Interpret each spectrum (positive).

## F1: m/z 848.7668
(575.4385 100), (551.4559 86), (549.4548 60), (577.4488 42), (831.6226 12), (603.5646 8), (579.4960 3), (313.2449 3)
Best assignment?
Ion formula C53H102NO6+; adduct and structure open. This scan alone may not settle the call. Some main peaks are unassigned, so the spectrum may be mixed. Eluted at 27.7 min.

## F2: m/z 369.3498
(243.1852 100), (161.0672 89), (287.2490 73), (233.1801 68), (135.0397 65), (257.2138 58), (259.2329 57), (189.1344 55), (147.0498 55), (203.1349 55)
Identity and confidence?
Ion formula C27H45+; adduct and structure open. This scan alone may not settle the call. Some main peaks are unassigned, so the spectrum may be mixed. Eluted at 27.8 min.

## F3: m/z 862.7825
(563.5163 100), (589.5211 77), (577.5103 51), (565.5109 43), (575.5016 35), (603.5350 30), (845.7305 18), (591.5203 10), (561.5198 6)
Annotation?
Ion formula probably C54H104NO6+. Eluted at 27.8 min.

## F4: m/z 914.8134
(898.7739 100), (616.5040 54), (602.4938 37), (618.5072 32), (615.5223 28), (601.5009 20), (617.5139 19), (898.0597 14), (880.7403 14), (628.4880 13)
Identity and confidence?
Ion formula probably C58H108NO6+. Eluted at 27.8 min.

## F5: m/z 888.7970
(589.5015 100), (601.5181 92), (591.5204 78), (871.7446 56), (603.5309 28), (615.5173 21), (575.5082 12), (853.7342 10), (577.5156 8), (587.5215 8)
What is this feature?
Ion formula C56H106NO6+; adduct and structure open. Eluted at 27.8 min.
Peak formulas, by exact mass: 603.5309 C39H71O4+; 601.5181 C39H69O4+; 591.5204 C37H69NO4+•; 587.5215 C35H71O6+; 577.5156 C37H69O4+

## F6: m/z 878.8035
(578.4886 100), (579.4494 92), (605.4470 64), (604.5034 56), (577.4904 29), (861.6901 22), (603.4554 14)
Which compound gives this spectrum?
Ion formula probably C55H106NO6+. The selected precursor is its M+2 isotope peak. Eluted at 27.8 min.

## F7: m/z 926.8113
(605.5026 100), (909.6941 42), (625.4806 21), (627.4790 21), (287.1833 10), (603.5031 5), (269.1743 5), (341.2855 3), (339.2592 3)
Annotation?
Ion formula probably C59H108NO6+. Eluted at 27.9 min.
Peak formulas, by exact mass: 605.5026 C37H67NO5+•; 269.1743 C15H25O4+

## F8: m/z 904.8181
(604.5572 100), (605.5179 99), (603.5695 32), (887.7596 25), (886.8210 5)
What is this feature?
Ion formula probably C57H108NO6+. The selected precursor is its M+2 isotope peak. Eluted at 27.9 min.

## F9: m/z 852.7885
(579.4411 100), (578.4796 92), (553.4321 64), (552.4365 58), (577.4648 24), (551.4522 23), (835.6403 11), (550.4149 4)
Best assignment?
Ion formula probably C53H104NO6+. The selected precursor is its M+2 isotope peak. Eluted at 27.9 min.

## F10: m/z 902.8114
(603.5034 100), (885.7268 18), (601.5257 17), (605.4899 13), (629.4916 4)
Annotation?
Ion formula probably C57H108NO6+. Eluted at 27.9 min.

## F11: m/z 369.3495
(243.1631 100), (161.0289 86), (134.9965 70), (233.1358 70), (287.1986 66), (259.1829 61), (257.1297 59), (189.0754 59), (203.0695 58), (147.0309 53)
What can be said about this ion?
Ion formula C27H45+; adduct and structure open. This scan alone may not settle the call. Some main peaks are unassigned, so the spectrum may be mixed. Eluted at 27.9 min.

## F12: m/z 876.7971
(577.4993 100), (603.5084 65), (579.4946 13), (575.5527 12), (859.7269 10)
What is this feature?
Ion formula probably C55H106NO6+. Some main peaks are unassigned, so the spectrum may be mixed. Eluted at 28.0 min.

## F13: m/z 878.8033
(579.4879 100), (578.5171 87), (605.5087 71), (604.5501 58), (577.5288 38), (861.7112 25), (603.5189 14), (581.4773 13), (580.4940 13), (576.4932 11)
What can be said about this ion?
Ion formula probably C55H106NO6+. The selected precursor is its M+2 isotope peak. Eluted at 28.0 min.

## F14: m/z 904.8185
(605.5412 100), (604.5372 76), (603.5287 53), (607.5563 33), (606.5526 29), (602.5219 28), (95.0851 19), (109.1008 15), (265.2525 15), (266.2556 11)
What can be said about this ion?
Ion formula C57H108NO6+; adduct and structure open. The selected precursor is its M+2 isotope peak. Eluted at 28.0 min.

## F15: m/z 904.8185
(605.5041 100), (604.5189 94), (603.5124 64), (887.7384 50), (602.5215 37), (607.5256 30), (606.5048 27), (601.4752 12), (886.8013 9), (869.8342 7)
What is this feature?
Ion formula probably C57H108NO6+. The selected precursor is its M+2 isotope peak. Eluted at 28.0 min.

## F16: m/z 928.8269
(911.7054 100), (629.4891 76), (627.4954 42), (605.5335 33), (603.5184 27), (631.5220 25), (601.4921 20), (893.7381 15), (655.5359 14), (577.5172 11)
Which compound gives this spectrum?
Ion formula probably C59H110NO6+. This scan alone may not settle the call. Some main peaks are unassigned, so the spectrum may be mixed. Eluted at 28.0 min.

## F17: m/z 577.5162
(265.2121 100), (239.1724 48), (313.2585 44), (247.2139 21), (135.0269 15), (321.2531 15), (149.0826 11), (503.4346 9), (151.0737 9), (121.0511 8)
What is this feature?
Ion formula C37H69O4+; adduct and structure open. This scan alone may not settle the call. Some main peaks are unassigned, so the spectrum may be mixed. Eluted at 28.0 min.

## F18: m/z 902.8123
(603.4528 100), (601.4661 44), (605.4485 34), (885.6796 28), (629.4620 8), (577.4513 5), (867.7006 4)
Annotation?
Ion formula probably C57H108NO6+. Some main peaks are unassigned, so the spectrum may be mixed. Eluted at 28.1 min.

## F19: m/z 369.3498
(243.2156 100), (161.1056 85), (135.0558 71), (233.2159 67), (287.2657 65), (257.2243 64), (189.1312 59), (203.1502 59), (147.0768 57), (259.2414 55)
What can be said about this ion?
Ion formula probably C27H45+. This scan alone may not settle the call. Some main peaks are unassigned, so the spectrum may be mixed. Eluted at 28.1 min.

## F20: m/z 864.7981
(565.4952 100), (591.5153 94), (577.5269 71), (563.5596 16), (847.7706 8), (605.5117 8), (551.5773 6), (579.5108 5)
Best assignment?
Ion formula C54H106NO6+; adduct and structure open. Some main peaks are unassigned, so the spectrum may be mixed. Eluted at 28.1 min.

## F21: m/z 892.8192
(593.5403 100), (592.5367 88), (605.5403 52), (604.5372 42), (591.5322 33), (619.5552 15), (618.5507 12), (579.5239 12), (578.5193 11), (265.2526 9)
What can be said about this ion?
Ion formula C56H108NO6+; adduct and structure open. The selected precursor is its M+2 isotope peak. Eluted at 28.1 min.

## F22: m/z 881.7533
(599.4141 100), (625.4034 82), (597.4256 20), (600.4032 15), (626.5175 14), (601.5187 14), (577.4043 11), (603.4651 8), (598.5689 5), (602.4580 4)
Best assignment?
Ion formula C55H102NaO6+; adduct and structure open. This scan alone may not settle the call. Some main peaks are unassigned, so the spectrum may be mixed. Eluted at 28.1 min.

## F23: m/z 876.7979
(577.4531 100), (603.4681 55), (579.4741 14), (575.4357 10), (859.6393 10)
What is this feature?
Ion formula probably C55H106NO6+. This scan alone may not settle the call. Some main peaks are unassigned, so the spectrum may be mixed. Eluted at 28.1 min.

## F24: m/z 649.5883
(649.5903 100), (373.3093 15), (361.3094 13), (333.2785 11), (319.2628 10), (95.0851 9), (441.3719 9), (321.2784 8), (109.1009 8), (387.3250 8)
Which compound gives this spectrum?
Tentatively the lipid CE 18:2 (C45H76O2, [M+H]+). Eluted at 28.2 min.
Peak formulas, by exact mass: 649.5903 C45H77O2+ (precursor); 441.3719 C30H49O2+; 387.3250 C26H43O2+; 373.3093 C25H41O2+; 361.3094 C24H41O2+; 333.2785 C22H37O2+; 321.2784 C21H37O2+; 319.2628 C21H35O2+; 109.1009 C8H13+; 95.0851 C7H11+

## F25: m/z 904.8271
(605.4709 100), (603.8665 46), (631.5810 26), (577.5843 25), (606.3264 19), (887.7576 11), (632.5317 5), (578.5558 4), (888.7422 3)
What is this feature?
Ion formula probably C57H110NO6+. Some main peaks are unassigned, so the spectrum may be mixed. Eluted at 28.3 min.

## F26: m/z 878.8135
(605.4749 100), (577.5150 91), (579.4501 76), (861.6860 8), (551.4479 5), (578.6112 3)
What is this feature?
Ion formula C55H108NO6+; adduct and structure open. This scan alone may not settle the call. Some main peaks are unassigned, so the spectrum may be mixed. Eluted at 28.3 min.

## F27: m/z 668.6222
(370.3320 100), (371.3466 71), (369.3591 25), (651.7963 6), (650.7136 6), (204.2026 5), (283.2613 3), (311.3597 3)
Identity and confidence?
Ion formula probably C45H80NO2+. The selected precursor is its M+2 isotope peak. Eluted at 28.3 min.

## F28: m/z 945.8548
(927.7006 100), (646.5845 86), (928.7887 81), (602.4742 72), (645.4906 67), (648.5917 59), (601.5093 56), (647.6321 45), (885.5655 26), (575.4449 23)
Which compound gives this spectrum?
Ion formula probably C59H113N2O6+. Another ion of the same compound would help confirm this. Some main peaks are unassigned, so the spectrum may be mixed. Eluted at 28.3 min.

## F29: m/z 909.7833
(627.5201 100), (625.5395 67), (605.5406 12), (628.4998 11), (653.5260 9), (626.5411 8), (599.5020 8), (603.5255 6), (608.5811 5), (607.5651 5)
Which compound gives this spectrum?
Ion formula C57H106NaO6+; adduct and structure open. This scan alone may not settle the call. Eluted at 28.3 min.

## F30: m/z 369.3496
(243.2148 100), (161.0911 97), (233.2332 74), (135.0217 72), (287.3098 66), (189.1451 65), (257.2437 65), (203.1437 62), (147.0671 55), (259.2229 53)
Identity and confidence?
Ion formula C27H45+; adduct and structure open. This scan alone may not settle the call. Some main peaks are unassigned, so the spectrum may be mixed. Eluted at 28.4 min.

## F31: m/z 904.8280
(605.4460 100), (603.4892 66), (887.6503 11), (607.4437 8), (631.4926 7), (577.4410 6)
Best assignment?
Ion formula probably C57H110NO6+. Some main peaks are unassigned, so the spectrum may be mixed. Eluted at 28.4 min.

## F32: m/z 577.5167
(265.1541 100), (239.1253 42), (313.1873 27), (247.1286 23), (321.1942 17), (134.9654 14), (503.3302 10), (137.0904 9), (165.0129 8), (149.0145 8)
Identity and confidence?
Ion formula C37H69O4+; adduct and structure open. This scan alone may not settle the call. Some main peaks are unassigned, so the spectrum may be mixed. Eluted at 28.4 min.

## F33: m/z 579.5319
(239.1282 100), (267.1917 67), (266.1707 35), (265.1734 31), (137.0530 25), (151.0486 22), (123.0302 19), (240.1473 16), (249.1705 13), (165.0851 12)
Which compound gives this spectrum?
Ion formula C37H71O4+; adduct and structure open. This scan alone may not settle the call. Eluted at 28.4 min.

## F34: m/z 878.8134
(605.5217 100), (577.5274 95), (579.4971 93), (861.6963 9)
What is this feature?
Ion formula probably C55H108NO6+. Eluted at 28.4 min.

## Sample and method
Instrument: LTQ Velos ETD
Sample: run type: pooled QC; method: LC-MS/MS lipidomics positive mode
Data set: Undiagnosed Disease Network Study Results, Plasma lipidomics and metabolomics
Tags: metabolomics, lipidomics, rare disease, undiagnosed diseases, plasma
